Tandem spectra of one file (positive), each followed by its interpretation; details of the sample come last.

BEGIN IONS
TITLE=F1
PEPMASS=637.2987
164.0691 15
166.0871 25 C9H12NO2+
289.1575 15
307.1653 19
311.1392 29
312.1448 15
313.1563 19
337.1206 26
339.1324 21
452.2164 100
453.2206 42
478.1979 24
479.2013 23
619.2804 28 C35H40N4NaO5+ (H2O lost)
END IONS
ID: Tentative composition C35H42N4NaO6+. tR 207 s.
Structure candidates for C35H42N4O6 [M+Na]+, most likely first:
- 40% O=C(Nc1ccc(Oc2ccccc2)cc1)C1C2C=CC3(O2)C1C(=O)N(CCCN1CCOCC1)C3C(=O)NC1CCCCC1
- 60% other

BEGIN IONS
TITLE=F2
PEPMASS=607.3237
86.0962 3
168.1017 3
180.1018 100 C10H14NO2+
181.1049 13
182.0784 8
301.1514 4
302.1638 3
303.1716 50
304.1718 16 C14H26NO6+
317.1492 8
345.1390 4
347.1560 3
482.2306 5
484.2429 5
END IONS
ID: Ion C33H43N4O7+, likely [M+H]+ of C33H42N4O7; structure open. Class: Tetrapyrroles and derivatives. tR 264 s.

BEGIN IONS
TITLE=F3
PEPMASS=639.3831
70.0654 7 C4H8N+
86.0969 6 C5H12N+
116.0709 6 C5H10NO2+
157.1324 7 C8H17N2O+
185.1301 21 C14H17+
201.0878 11
205.0454 5
211.1404 9 C6H19N4O4+
213.1228 100 C10H17N2O3+
214.1292 18 C8H16N5O2+
314.1725 29
404.1516 5
411.2228 9 C19H31N4O6+
560.3138 6
END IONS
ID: Ion C30H51N6O9+, likely [M+H]+ of C30H50N6O9; structure open. Class: Polypeptides. tR 182 s.

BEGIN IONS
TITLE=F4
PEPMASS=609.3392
124.0769 8 C7H10NO+
180.1019 100 C10H14NO2+
181.1075 14
182.0811 6 C9H12NO3+
303.1712 51
304.1782 6 C20H22N3+
345.1446 5
347.1621 5
357.1812 12
358.1890 10 C23H24N3O+
470.2677 5
482.2275 4
484.2519 5 C30H34N3O3+
543.1902 6
END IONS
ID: Tentative composition C33H45N4O7+. tR 265 s.
Structure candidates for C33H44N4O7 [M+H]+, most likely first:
- 19% CCC1=C(C)C(Cc2[nH]c(Cc3[nH]c(CC4NC(=O)C(C)=C4CCO)c(C)c3CCC(=O)O)c(CCC(=O)O)c2C)NC1=O
- 81% other

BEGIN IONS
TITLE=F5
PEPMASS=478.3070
98.0954 3
104.1059 3
126.0921 3
168.1056 2
180.1004 4 C10H14NO2+
219.1374 2
344.1824 2
345.1829 3
380.3307 100 C27H42N+ (H2O4S lost)
381.3353 32
382.3398 7
398.3394 31 C27H44NO+ (SO3 lost)
399.3413 12
400.3640 2
END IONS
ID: Tentative composition C27H44NO4S+. Class: Steroids and steroid derivatives. tR 268 s.

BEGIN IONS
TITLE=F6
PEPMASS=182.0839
65.0379 8 C5H5+
77.0381 18 C6H5+
91.0541 100 C7H7+ (C2H5NO3 lost)
92.0571 8
94.0423 3
95.0496 30 C6H7O+ (C3H5NO2 lost)
105.0444 6
107.0488 27 C7H7O+ (C2H5NO2 lost)
109.0630 4
117.0557 3
118.0639 5 C8H8N+ (CH2O2 + H2O lost)
119.0484 21 C8H7O+ (CH5NO2 lost)
123.0449 10 C7H7O2+ (C2H5NO lost)
136.0749 12 C8H10NO+ (CH2O2 lost)
END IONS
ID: [M+H]+ of C9H11NO3; best candidate, uncertain: Tyrosine, NC(Cc1ccc(O)cc1)C(=O)O. This scan alone may not settle the call. tR 19 s.
Structure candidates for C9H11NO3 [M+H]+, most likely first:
- 53% Tyrosine, NC(Cc1ccc(O)cc1)C(=O)O
- 47% other

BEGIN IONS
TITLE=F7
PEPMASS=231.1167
117.0596 5
118.0651 9 C8H8N+
130.0657 17 C9H8N+
142.0678 4
143.0728 100
144.0780 13
146.0590 7 C9H8NO+ (C4H7NO lost)
154.0639 12 C11H8N+ (C2H7NO2 lost)
156.0798 27 C11H10N+ (C2H5NO2 lost)
157.0891 9
158.0956 42 C11H12N+ (C2H3NO2 lost)
167.0718 7
168.0797 20 C12H10N+ (CH5NO2 lost)
169.0862 5
END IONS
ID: [M+H]+ of C13H14N2O2; best candidate, uncertain: Tetrahydroharman-3-carboxylic acid, CC1NC(C(=O)O)Cc2c1[nH]c1ccccc21. Class: Harmala alkaloids. tR 117 s.
Structure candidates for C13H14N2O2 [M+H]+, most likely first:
- 50% Tetrahydroharman-3-carboxylic acid, CC1NC(C(=O)O)Cc2c1[nH]c1ccccc21
- 50% other

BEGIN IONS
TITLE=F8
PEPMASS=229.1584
68.0493 4
70.0652 65 C4H8N+
71.0676 4
96.0806 29 C6H10N+
97.0864 4
98.0601 3
114.0544 13 C5H8NO2+
114.0906 10 C6H12NO+
116.0713 4
122.0835 3
124.0758 3
137.1083 3
142.0859 100 C7H12NO2+ (C4H9NO lost)
143.0894 7
END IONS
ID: Ion C11H21N2O3+, likely [M+H]+ of C11H20N2O3; structure open. tR 16 s.

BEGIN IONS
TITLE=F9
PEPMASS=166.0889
77.0383 32 C6H5+ (C3H7NO2 lost)
79.0537 9 C6H7+ (C3H5NO2 lost)
91.0537 24 C7H7+ (C2H5NO2 lost)
92.0572 2
93.0696 6 C7H9+ (C2H3NO2 lost)
95.0494 9 C6H7O+ (C3H5NO lost)
102.0460 4
103.0539 100 C8H7+ (CH5NO2 lost)
104.0569 6
105.0443 9
118.0650 4 C8H8N+ (CH4O2 lost)
119.0726 4
120.0805 38 C8H10N+ (CH2O2 lost)
END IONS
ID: Tentatively Phenylalanine, NC(Cc1ccccc1)C(=O)O or a related isomer (C9H11NO2, [M+H]+). tR 30 s.
Structure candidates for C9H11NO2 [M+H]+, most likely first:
- 35% Phenylalanine, NC(Cc1ccccc1)C(=O)O
- 65% other

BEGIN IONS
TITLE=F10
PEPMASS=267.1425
79.0548 9 C6H7+
91.0537 8 C7H7+
103.0531 8 C8H7+
105.0701 7 C8H9+
107.0487 100 C7H7O+
115.0546 5 C9H7+
121.0671 10
131.0854 9 C10H11+
132.0556 12
133.0651 22 C9H9O+
141.0695 6 C11H9+
147.0775 9
148.0823 4
159.0811 9 C11H11O+
END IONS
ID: Tentative composition C18H19O2+. tR 238 s.
Structure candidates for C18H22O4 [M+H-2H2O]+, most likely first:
- 20% Enterodiol, OCC(Cc1cccc(O)c1)C(CO)Cc1cccc(O)c1
- 80% other

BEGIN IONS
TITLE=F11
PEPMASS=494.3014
396.3266 50 C27H42NO+ (H2O4S lost)
397.3290 14
414.3361 100 C27H44NO2+ (SO3 lost)
415.3394 32
416.3429 3
END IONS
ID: Ion C27H44NO5S+, likely [M+H]+ of C27H43NO5S; structure open. This scan alone may not settle the call. tR 253 s.

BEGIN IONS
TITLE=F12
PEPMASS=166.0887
77.0384 32 C6H5+ (C3H7NO2 lost)
79.0542 9 C6H7+ (C3H5NO2 lost)
91.0539 25 C7H7+ (C2H5NO2 lost)
93.0695 5 C7H9+ (C2H3NO2 lost)
95.0484 9 C6H7O+ (C3H5NO lost)
102.0457 5
103.0540 100 C8H7+ (CH5NO2 lost)
104.0569 6
105.0445 12
110.0344 2
118.0649 4 C8H8N+ (CH4O2 lost)
119.0725 3
120.0806 34 C8H10N+ (CH2O2 lost)
121.0830 3
END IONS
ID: Tentatively Phenylalanine, NC(Cc1ccccc1)C(=O)O or a related isomer (C9H11NO2, [M+H]+). tR 28 s.
Structure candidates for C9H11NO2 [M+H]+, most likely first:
- 35% Phenylalanine, NC(Cc1ccccc1)C(=O)O
- 65% other

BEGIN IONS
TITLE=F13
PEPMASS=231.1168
84.0804 8 C5H10N+
115.0549 15 C9H7+
118.0639 12 C8H8N+
130.0646 46 C9H8N+
143.0731 100
144.0776 20
154.0620 12
155.0578 6 C10H7N2+ (C3H8O2 lost)
156.0803 38 C11H10N+ (C2H5NO2 lost)
157.0874 11
158.0954 50 C11H12N+ (C2H3NO2 lost)
159.0967 10
167.0709 20
168.0806 51 C12H10N+ (CH5NO2 lost)
END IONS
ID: Tentatively Tetrahydroharman-3-carboxylic acid, CC1NC(C(=O)O)Cc2c1[nH]c1ccccc21 or a related isomer (C13H14N2O2, [M+H]+). tR 151 s.
Structure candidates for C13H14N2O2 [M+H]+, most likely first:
- 49% Tetrahydroharman-3-carboxylic acid, CC1NC(C(=O)O)Cc2c1[nH]c1ccccc21
- 5% CC1NCC(C(=O)O)c2c1[nH]c1ccccc21
- 5% CC1NC(=O)C(O)Cc2c1[nH]c1ccccc21
- 4% CC1c2c([nH]c3ccccc23)CNC1C(=O)O
- 37% other

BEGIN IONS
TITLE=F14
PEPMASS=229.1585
58.0650 2
68.0492 5 C4H6N+
70.0651 82 C4H8N+
71.0681 3
96.0807 35 C6H10N+
97.0866 5
98.0594 4
114.0551 11 C5H8NO2+
114.0906 6 C6H12NO+
116.0698 3
124.0764 3
142.0862 100 C7H12NO2+ (C4H9NO lost)
143.0888 6
229.1547 32 C11H21N2O3+ precursor
END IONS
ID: Ion C11H21N2O3+, likely [M+H]+ of C11H20N2O3; structure open. tR 22 s.

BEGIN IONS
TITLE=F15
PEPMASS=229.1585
69.0551 3
70.0648 60 C4H8N+
96.0809 21 C6H10N+
97.0844 3
98.0590 3
114.0548 15 C5H8NO2+
114.0900 8 C6H12NO+
116.0705 4 C5H10NO2+
122.0824 3
137.1061 4 C8H13N2+ (C3H8O3 lost)
142.0859 100 C7H12NO2+ (C4H9NO lost)
143.0885 4
END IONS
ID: Ion C11H21N2O3+, likely [M+H]+ of C11H20N2O3; structure open. tR 17 s.

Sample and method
Source: Homo sapiens
Instrument: maXis
Preparation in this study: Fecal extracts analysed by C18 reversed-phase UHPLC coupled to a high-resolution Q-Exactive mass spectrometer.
Sample: material: feces; clinical group: Crohn's disease
Data set: IBD Severity Part 2 Human Samples
Tags: Human, IBD, Fecal, Serum
